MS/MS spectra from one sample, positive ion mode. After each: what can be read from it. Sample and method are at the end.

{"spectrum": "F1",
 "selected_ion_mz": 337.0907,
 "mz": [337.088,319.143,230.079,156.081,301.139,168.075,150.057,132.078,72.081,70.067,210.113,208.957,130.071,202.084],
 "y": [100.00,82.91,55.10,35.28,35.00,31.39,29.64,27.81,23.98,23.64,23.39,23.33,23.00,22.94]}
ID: Small ions: 156.081 C11H10N+, 72.081 C4H10N+. Formula: undetermined. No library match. Retention 175 s.

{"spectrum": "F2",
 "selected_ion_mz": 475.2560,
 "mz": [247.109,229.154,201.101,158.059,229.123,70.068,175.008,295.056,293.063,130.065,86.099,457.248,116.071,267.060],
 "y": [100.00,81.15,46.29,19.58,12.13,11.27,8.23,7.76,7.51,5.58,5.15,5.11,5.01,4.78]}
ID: Ion formula probably C21H39N4O6S+. Retention 171 s.
Peak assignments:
116.071: C5H10NO2+
130.065: C9H8N+
201.101: C12H13N2O+
229.123: C15H17O2+
229.154: C11H21N2O3+
247.109: C13H15N2O3+
457.248: C21H37N4O5S+ loss of H2O
Candidates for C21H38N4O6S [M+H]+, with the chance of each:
COC(=O)C(NC(=O)C1CCCN1C(=O)C(CCS(C)=O)NC(=O)C(N)C(C)C)C(C)C (in silico) 0.11
none of these 0.89

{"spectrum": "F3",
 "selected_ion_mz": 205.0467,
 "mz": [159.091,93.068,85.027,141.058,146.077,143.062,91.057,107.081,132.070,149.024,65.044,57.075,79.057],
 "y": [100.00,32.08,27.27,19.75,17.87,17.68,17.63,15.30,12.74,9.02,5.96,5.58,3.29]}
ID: Ion C9H10NaO4+, likely [M+Na]+ of C9H10O4; structure open. Much of the strong signal is not assigned to this ion. Retention 170 s.

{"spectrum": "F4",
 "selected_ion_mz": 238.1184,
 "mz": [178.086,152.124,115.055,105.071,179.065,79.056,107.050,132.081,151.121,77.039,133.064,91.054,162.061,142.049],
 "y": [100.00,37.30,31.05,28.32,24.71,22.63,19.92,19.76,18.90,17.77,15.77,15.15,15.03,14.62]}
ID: Small ions: 132.081 C9H10N+, 107.050 C7H7O+, 105.071 C8H9+, 91.054 C7H7+, 77.039 C6H5+. Formula: undetermined. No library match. Retention 173 s.

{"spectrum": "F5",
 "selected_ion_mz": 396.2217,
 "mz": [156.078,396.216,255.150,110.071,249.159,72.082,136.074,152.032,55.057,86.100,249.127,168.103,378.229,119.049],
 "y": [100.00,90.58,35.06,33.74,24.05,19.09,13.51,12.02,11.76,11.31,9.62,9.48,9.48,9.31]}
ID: Small ions: 72.082 C4H10N+. Formula: undetermined. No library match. Retention 171 s.

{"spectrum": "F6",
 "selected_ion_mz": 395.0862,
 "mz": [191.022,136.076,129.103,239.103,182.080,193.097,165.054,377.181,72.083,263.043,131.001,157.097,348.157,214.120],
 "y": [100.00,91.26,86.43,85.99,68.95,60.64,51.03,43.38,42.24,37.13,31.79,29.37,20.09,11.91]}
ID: Precursor loses C5H8O4 to 263.043. Formula candidates: C13H20N2O10P+ (81% of fragment height). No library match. Retention 177 s.

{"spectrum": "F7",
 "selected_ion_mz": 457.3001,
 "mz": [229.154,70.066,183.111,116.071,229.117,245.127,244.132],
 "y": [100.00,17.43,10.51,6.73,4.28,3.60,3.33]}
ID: Possibly a dimer of the ion at 229.154. Small ions: 116.071 C5H10NO2+, 70.066 C4H8N+. Formula: undetermined. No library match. Retention 172 s.

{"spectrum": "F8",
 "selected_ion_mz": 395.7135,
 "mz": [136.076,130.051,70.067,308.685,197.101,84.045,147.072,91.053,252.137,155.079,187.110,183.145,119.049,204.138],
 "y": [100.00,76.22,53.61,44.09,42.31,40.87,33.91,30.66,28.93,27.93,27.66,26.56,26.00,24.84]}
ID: Small ions: 136.076 C8H10NO+, 130.051 C5H8NO3+, 84.045 C4H6NO+. Formula: undetermined. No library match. Retention 164 s.

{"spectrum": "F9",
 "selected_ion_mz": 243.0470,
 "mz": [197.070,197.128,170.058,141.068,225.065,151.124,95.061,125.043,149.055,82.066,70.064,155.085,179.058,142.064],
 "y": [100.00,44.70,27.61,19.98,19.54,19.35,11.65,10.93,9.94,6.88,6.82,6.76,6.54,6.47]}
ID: Formula: undetermined. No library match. Retention 166 s.

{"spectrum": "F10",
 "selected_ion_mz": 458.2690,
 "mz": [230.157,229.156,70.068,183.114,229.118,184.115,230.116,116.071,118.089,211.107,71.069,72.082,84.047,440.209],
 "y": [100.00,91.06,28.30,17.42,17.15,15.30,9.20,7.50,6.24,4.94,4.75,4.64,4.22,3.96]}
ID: Ion formula C21H37N4O7+; adduct and structure open. What was isolated is the M+1 isotope of that ion. Retention 171 s.

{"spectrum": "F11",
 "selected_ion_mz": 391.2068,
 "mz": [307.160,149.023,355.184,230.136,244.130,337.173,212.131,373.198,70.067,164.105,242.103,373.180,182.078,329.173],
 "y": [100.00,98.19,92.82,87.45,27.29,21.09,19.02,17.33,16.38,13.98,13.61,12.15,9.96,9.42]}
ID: Ion C17H31N2O8+, likely [M+H]+ of C17H30N2O8; structure open. Retention 167 s.
Peak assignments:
149.023: C8H5O3+
212.131: C14H16N2+•
242.103: C11H16NO5+ loss of C6H15NO3
329.173: C15H25N2O6+ loss of C2H6O2
355.184: C17H27N2O6+ loss of 2 H2O
373.198: C17H29N2O7+ loss of H2O
Candidates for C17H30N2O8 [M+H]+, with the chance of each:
CC(C)CC(NCC(=O)C(O)C(O)C(O)CO)C(=O)N1CCCC1C(=O)O (in silico) 0.15
none of these 0.85

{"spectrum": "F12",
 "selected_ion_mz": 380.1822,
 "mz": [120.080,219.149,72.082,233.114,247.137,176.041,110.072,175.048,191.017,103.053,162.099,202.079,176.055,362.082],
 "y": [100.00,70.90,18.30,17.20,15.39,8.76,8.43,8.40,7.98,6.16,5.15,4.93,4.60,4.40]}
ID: Ion C18H26N3O6+, likely [M+H]+ of C18H25N3O6; structure open. Retention 177 s.
Peak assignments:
72.082: C4H10N+
110.072: C5H8N3+
120.080: C8H10N+
176.055: C6H10NO5+
219.149: C13H19N2O+ loss of C5H7NO5
233.114: C9H17N2O5+ loss of C9H9NO
Candidates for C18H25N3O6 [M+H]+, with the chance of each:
Phe-Val-Asp, CC(C)C(NC(=O)C(N)Cc1ccccc1)C(=O)NC(CC(=O)O)C(=O)O 0.20
Phe-Asp-Val, CC(C)C(NC(=O)C(CC(=O)O)NC(=O)C(N)Cc1ccccc1)C(=O)O 0.12
Val-Phe-Asp, CC(C)C(N)C(=O)NC(Cc1ccccc1)C(=O)NC(CC(=O)O)C(=O)O 0.03
none of these 0.65

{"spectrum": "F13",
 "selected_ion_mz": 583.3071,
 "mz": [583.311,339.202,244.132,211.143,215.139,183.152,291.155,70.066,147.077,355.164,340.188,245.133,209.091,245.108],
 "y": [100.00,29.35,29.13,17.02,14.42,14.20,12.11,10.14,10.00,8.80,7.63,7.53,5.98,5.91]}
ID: Ion formula probably C26H43N6O9+. Retention 165 s.
Peak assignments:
147.077: C5H11N2O3+
215.139: C10H19N2O3+
291.155: C12H23N2O6+
340.188: C16H26N3O5+
583.311: C26H43N6O9+ precursor
Candidates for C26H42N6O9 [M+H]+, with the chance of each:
CC(C)CC(NC(=O)C1CCCN1)C(=O)NC(CCC(=O)O)C(=O)N1CCCC1C(=O)NCC(=O)NC(C)C(=O)O (in silico) 0.11
CC(C)CC(NC(=O)C1CCCN1C(=O)C(CCC(=O)O)NC(=O)C1CCCN1)C(=O)NC(CCC(N)=O)C(=O)O 0.04
CC(NC(=O)C(C)NC(=O)C1CCCN1)C(=O)NC(CCC(=O)O)C(=O)N1CCCC1C(=O)NC(C(=O)O)C(C)C 0.04
CCC(C)C(NC(=O)C1CCCN1C(=O)C1CCCN1C(=O)C(C)N)C(=O)NC(CCC(=O)O)C(=O)NCC(=O)O 0.03
none of these 0.78

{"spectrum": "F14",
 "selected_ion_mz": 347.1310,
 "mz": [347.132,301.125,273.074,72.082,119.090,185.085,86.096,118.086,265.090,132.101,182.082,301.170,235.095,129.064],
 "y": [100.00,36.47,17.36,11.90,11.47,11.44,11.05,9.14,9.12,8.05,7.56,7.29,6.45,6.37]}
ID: Small ions: 118.086 C5H12NO2+, 86.096 C5H12N+, 72.082 C4H10N+. Formula: undetermined. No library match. Retention 168 s.

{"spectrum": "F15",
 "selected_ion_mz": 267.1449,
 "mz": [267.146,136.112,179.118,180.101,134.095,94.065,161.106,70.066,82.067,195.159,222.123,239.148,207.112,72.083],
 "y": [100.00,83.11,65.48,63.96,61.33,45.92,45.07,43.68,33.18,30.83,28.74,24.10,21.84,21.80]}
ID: Formula candidates: C12H19N4O3+ (83% of fragment height). If right, neutral C12H18N4O3, [M+H]+. Under C12H19N4O3+: main product ions: 222.123 C11H16N3O2+, 207.112 C11H15N2O2+, 195.159 C10H19N4+, 179.118 C10H15N2O+, 161.106 C10H13N2+, 136.112 C9H14N+, 94.065 C6H8N+, 70.066 C4H8N+. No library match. Retention 165 s.

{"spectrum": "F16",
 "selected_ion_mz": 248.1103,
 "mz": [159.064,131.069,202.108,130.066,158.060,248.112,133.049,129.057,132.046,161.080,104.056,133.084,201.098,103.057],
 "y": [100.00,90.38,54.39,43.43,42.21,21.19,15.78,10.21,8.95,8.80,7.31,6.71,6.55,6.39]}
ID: Small ions: 130.066 C9H8N+. Formula: undetermined. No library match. Retention 169 s.

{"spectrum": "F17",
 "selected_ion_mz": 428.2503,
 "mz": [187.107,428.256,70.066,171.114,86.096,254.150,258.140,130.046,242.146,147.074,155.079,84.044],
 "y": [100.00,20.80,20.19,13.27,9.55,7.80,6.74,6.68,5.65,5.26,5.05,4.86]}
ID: Ion formula probably C19H34N5O6+. Retention 167 s.
Peak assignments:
70.066: C4H8N+
84.044: C4H6NO+
86.096: C5H12N+
171.114: C8H15N2O2+
187.107: C8H15N2O3+
242.146: C6H20N5O5+ loss of C13H14O
254.150: C12H20N3O3+ loss of C7H14N2O3
258.140: C6H20N5O6+ loss of C13H14
428.256: C19H34N5O6+ precursor

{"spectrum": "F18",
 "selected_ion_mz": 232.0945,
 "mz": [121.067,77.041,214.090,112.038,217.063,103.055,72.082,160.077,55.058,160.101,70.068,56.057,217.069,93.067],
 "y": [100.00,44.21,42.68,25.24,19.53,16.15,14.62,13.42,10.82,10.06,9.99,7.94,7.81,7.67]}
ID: Small ions: 103.055 C8H7+. Formula: undetermined. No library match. Retention 175 s.

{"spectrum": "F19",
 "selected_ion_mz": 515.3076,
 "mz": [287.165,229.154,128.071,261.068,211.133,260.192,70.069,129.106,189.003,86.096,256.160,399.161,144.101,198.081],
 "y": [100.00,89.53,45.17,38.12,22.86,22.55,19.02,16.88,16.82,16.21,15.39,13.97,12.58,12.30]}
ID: Small ions: 128.071 C6H10NO2+, 86.096 C5H12N+. Formula: undetermined. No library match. Retention 174 s.

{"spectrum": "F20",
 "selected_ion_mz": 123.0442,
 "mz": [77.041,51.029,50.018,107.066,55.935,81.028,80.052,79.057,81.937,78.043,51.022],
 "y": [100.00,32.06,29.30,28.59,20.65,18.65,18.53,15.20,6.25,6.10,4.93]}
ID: Ion formula probably C7H7O2+. May be an in-source fragment. Much of the strong signal is not assigned to this ion. Retention 172 s.

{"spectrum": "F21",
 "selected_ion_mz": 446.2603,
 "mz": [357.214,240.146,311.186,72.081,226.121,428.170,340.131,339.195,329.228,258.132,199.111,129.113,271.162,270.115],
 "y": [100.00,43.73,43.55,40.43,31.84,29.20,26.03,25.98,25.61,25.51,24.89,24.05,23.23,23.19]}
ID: Ion formula probably C19H36N5O7+. Another ion of the same compound would help confirm this. Retention 164 s.
Peak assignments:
72.081: C4H10N+
129.113: C5H13N4+
240.146: C10H18N5O2+
271.162: C8H23N4O6+ loss of C11H13NO
357.214: C16H29N4O5+ loss of C3H7NO2

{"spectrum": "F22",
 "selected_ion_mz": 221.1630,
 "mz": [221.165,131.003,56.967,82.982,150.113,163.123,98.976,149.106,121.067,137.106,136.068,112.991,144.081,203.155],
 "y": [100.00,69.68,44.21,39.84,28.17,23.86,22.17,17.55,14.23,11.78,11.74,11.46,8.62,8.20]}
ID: Small ions: 150.113 C6H16NO3+. Formula: undetermined. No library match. Retention 175 s.

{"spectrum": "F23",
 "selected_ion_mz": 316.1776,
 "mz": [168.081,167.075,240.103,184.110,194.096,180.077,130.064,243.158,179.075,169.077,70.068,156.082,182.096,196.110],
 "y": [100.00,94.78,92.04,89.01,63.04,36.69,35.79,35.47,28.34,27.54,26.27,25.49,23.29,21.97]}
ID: Formula: undetermined. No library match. Retention 174 s.

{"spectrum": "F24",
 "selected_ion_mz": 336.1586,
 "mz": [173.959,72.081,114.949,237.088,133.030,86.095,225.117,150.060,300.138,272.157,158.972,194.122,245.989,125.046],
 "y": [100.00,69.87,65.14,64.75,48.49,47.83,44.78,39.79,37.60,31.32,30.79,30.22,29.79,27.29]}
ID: Precursor loses 2 H2O to 300.138. Small ions: 72.081 C4H10N+. Formula: undetermined. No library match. Retention 177 s.

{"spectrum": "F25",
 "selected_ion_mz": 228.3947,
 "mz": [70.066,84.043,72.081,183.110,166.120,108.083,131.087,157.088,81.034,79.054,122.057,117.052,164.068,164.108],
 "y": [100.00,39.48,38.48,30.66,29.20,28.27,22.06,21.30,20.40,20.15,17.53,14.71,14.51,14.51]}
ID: Formula: undetermined. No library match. Retention 170 s.

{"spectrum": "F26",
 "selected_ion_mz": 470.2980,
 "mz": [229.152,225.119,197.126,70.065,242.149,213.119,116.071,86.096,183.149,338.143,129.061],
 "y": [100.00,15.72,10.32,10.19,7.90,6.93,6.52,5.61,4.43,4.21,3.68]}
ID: Ion C22H40N5O6+, likely [M+H]+ of C22H39N5O6; structure open. Retention 172 s.
Peak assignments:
70.065: C4H8N+
86.096: C5H12N+
116.071: C5H10NO2+
183.149: C10H19N2O+
197.126: C5H17N4O4+
213.119: C5H17N4O5+
225.119: C6H17N4O5+
242.149: C11H20N3O3+

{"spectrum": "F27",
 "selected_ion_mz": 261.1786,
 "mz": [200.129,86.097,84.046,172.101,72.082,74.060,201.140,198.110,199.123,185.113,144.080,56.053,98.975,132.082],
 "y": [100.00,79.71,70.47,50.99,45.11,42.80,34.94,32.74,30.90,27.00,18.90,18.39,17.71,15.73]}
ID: Formula: undetermined. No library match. Retention 174 s.

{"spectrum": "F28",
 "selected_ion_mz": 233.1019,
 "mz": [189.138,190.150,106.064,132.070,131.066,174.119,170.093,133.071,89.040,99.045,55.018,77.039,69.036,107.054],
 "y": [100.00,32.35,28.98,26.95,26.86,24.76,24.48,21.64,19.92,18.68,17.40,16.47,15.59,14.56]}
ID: Small ions: 77.039 C6H5+, 55.018 C3H3O+. Formula: undetermined. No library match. Retention 164 s.

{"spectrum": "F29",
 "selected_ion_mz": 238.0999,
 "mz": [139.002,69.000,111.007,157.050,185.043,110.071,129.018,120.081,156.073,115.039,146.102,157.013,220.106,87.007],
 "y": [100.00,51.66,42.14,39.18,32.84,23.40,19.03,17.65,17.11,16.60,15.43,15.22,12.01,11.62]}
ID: Small ions: 120.081 C8H10N+. Formula: undetermined. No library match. Retention 164 s.

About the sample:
Source given for the study: vinegar
Acquired on: Agilent 5977B,  TripleTOF5600
Material: commercial vinegar
Project: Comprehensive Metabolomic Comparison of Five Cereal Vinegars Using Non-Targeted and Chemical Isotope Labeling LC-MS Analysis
Keywords: GC-MS, LC-MS
